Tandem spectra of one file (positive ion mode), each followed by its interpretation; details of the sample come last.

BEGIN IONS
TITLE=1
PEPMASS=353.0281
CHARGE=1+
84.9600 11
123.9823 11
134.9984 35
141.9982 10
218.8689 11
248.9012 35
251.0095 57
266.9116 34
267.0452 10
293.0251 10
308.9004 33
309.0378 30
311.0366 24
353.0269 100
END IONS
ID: Ion formula probably C16H10NaO8+. Another ion of the same compound would help confirm this. Some main peaks are unassigned, so the spectrum may be mixed. Observed at 99 s.

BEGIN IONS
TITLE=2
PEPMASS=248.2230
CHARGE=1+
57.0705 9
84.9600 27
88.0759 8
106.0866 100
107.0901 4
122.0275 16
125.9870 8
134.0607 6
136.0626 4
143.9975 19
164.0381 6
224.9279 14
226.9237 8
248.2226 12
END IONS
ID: Ranked ion formulas (unconfirmed): C13H30NO3+ (score 0.09, explains 42%). Small ions: 106.0866 C4H12NO2+, 88.0759 C4H10NO+, 57.0705 C4H9+. Observed at 112 s.

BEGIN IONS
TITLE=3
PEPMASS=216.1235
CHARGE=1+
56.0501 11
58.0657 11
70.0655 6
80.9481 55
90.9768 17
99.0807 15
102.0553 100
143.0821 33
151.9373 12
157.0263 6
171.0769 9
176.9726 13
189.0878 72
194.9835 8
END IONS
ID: C10H18NO4+; most likely C10H17NO4 as [M+H]+. No structure assigned. Some main peaks are unassigned, so the spectrum may be mixed. Observed at 122 s.

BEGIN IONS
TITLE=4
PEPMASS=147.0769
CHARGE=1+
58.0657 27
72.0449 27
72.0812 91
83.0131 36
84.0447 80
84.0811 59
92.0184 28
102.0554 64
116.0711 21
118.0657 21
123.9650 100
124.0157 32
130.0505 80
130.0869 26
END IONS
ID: Ion formula C5H11N2O3+; adduct and structure open. Observed at 162 s.
Candidates for C5H10N2O3 [M+H]+, with the chance of each: Glutamine, NC(=O)CCC(N)C(=O)O (0.17) | none of these (0.83)
Peak formulas, by exact mass: 130.0505 C5H8NO3+ (loss of NH3) | 102.0554 C4H8NO2+ (loss of CH3NO) | 84.0447 C4H6NO+ (loss of CH5NO2) | 83.0131 C4H3O2+ (loss of CH8N2O) | 72.0812 C4H10N+ (loss of CHNO3) | 72.0449 C3H6NO+ (loss of C2H5NO2) | 58.0657 C3H8N+ (loss of C2H3NO3)

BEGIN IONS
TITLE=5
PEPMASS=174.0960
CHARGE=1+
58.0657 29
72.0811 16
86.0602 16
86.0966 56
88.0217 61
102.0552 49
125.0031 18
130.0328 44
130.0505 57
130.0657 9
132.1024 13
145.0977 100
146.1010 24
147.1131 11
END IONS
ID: C7H13N2O3+; most likely C7H12N2O3 as [M+H]+. No structure assigned. Class: Carboxylic acids and derivatives. The selected precursor is its M+1 isotope peak. Observed at 171 s.

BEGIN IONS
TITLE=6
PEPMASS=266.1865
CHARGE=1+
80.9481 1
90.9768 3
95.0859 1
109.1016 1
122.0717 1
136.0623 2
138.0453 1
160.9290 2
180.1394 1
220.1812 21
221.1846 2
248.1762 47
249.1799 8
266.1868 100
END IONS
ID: Ranked ion formulas (unconfirmed): C14H24N3O2+ (score 0.90, explains 49%). Top candidate: [M+H]+ of C14H23N3O2. Assuming C14H24N3O2+: assigned ions: 248.1762 C14H22N3O+, 220.1812 C13H22N3+. Neutral losses: H2O to 248.1762, CH2O2 to 220.1812. Observed at 180 s.

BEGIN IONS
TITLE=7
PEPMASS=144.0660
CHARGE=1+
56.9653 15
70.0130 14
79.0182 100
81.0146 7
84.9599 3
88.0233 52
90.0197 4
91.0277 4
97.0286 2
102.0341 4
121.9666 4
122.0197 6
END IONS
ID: Ion formula probably C6H10NO3+. The call may need more than this one scan. Observed at 183 s.
Peak formulas, by exact mass: 79.0182 C5H3O+ (loss of CH7NO2)

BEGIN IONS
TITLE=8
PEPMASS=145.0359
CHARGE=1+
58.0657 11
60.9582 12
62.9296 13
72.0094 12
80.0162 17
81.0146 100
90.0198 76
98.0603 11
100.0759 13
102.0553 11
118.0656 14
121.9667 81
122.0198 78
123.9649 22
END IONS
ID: Unassigned. Observed at 210 s.

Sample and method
Organism: Mus musculus
Instrument: Q Exactive
Preparation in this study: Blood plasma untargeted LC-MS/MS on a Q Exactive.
Sample metadata: material: blood plasma; time: 10 weeks
Title: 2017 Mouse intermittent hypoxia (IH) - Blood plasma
